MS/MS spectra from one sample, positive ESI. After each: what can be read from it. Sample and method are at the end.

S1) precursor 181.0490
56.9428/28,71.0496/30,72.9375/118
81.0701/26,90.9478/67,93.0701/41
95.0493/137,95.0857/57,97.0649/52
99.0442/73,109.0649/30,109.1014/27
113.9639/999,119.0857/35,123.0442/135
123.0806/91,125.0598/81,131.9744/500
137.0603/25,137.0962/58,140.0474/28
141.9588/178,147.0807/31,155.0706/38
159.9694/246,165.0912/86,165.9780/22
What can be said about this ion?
Tentative composition C9H9O4+. May be an in-source fragment. Some main peaks are unassigned, so the spectrum may be mixed. Observed at 0.8 min.

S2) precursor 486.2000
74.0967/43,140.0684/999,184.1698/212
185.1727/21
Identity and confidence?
Candidate ion formulas, none certain: C26H29N3NaO5+, score 0.08. Observed at 0.8 min.

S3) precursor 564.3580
87.0442/116 "C4H7O2+",89.0599/999 "C4H9O2+",107.0494/65 "C7H7O+"
131.0702/23,133.0860/643,135.0441/112 "C8H7O2+"
149.0599/78 "C9H9O2+",167.0705/511 "C9H11O3+",177.1122/172 "C8H17O4+"
221.1387/22,323.1460/60,447.3477/56
Which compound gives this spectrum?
Tentatively dodecaethylene glycol, OCCOCCOCCOCCOCCOCCOCCOCCOCCOCCOCCOCCO (C24H50O13, [M+NH4]+). Estimated probability 0.62. Observed at 2.4 min.
Ranked candidates for C24H50O13 [M+NH4]+: 0.62 dodecaethylene glycol, OCCOCCOCCOCCOCCOCCOCCOCCOCCOCCOCCOCCO | 0.38 not listed

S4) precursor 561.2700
55.0548/125 "C4H7+",59.0496/220 "C3H7O+",69.0704/99 "C5H9+"
83.0494/112 "C5H7O+",83.0858/260 "C6H11+",95.0855/107 "C7H11+"
97.1013/322 "C7H13+",99.0442/124 "C5H7O2+",107.0856/215 "C8H11+"
111.0806/171 "C7H11O+",125.0599/117 "C7H9O2+",125.0962/564
135.0805/108,139.0753/125 "C8H11O2+",143.0705/230 "C7H11O3+"
153.0910/151 "C9H13O2+",175.0970/227 "C8H15O4+",189.1122/405 "C9H17O4+"
199.0966/208 "C10H15O4+",213.1122/537 "C11H17O4+",227.1280/999 "C12H19O4+"
245.1381/147 "C12H21O5+",373.1860/247 "C18H29O8+",387.2002/125 "C19H31O8+"
397.2232/136 "C21H33O7+",401.2169/122 "C20H33O8+",415.2334/97 "C21H35O8+"
525.2688/104
What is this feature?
Tentative composition C30H41O10+. Estimated probability 0.57. Observed at 4.4 min.

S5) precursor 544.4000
55.0548/77 "C4H7+",57.0704/202 "C4H9+",59.0496/160 "C3H7O+"
69.0703/72 "C5H9+",71.0495/117 "C4H7O+",71.0859/389 "C5H11+"
73.0650/85 "C4H9O+",81.0700/97 "C6H9+",83.0494/99 "C5H7O+"
83.0857/124 "C6H11+",89.0598/999,93.0699/103 "C7H9+"
95.0857/120 "C7H11+",97.1014/110 "C7H13+",99.0442/165 "C5H7O2+"
107.0855/127 "C8H11+",109.1012/77 "C8H13+",111.0805/71 "C7H11O+"
117.0912/74 "C6H13O2+",123.0804/80,125.0962/210
133.0860/454,149.0966/71 "C10H13O+",175.0963/73 "C8H15O4+"
177.1124/150,189.1120/84 "C9H17O4+",201.1847/93 "C12H25O2+"
227.1282/85 "C12H19O4+"
Which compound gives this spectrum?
Tentative composition C33H54NO5+. Estimated probability 0.66. Observed at 4.8 min.

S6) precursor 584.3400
55.0549/63 "C4H7+",57.0704/79 "C4H9+",67.0546/64 "C5H7+"
71.0495/63 "C4H7O+",81.0701/87 "C6H9+",83.0857/73 "C6H11+"
85.0649/116 "C5H9O+",93.0699/97 "C7H9+",95.0856/118 "C7H11+"
97.1012/171 "C7H13+",99.0441/125 "C5H7O2+",99.0803/65 "C6H11O+"
107.0855/160 "C8H11+",109.1012/99 "C8H13+",119.0860/66 "C9H11+"
121.1013/84,125.0961/293,139.0753/106 "C8H11O2+"
151.1119/71 "C10H15O+",153.0911/92 "C9H13O2+",189.1123/202 "C9H17O4+"
193.1228/90 "C12H17O2+",221.1176/111 "C13H17O3+",227.1280/999 "C12H19O4+"
245.1384/185 "C12H21O5+",259.1692/415 "C17H23O2+",287.1644/71 "C18H23O3+"
549.3052/147
What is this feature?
Tentative composition C28H51NNaO10+. Another ion of the same compound would help confirm this. Estimated probability 0.77. Observed at 5.1 min.

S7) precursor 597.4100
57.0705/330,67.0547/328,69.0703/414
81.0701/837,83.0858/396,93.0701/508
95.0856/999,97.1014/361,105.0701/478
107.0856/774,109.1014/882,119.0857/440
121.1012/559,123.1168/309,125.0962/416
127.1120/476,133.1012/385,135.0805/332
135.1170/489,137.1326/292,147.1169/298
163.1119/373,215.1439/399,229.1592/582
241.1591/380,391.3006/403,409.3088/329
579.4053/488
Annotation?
By mass alone: 147.1169 C11H15+, 137.1326 C10H17+, 135.1170 C10H15+, 127.1120 C8H15O+, 123.1168 C9H15+, 119.0857 C9H11+, 109.1014 C8H13+, 107.0856 C8H11+, 105.0701 C8H9+, 97.1014 C7H13+, 95.0856 C7H11+, 93.0701 C7H9+, 83.0858 C6H11+, 81.0701 C6H9+, 69.0703 C5H9+, 67.0547 C5H7+, 57.0705 C4H9+. Candidate ion formulas, none certain: C44H53O+, score 0.23. Observed at 5.5 min.

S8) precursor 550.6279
57.0703/44 "C4H9+",69.0702/11 "C5H9+",71.0859/40 "C5H11+"
74.0967/223 "C4H12N+",81.0701/34,83.0858/14 "C6H11+"
85.1014/39 "C6H13+",87.0441/17,93.0699/13
95.0856/57,97.1012/13 "C7H13+",99.0444/10
100.0755/10,109.1015/41,111.0806/11
123.0799/14,133.1013/13,165.0904/14
183.1022/16,239.2382/10,281.2953/40
282.2789/92,295.2744/48,296.2567/81
298.3461/64 "C20H44N+",299.3045/18,313.2849/17
550.6289/999 "C38H80N+ precursor"
Identity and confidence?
Tentative composition C38H80N+. Likely class: Organonitrogen compounds. Estimated probability 0.86. Observed at 6.4 min.

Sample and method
Source: Homo sapiens
Instrument: Q Exactive
Preparation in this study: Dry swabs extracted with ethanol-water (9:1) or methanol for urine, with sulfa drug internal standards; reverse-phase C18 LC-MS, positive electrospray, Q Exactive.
Sample metadata: extract: ethanol-water (9:1); material: nasal cavity; method: C18 positive ESI, Q Exactive; clinical group: healthy
Data set: Amerindians UrbanizationGradient
Keywords: feces, urine, skin, urban
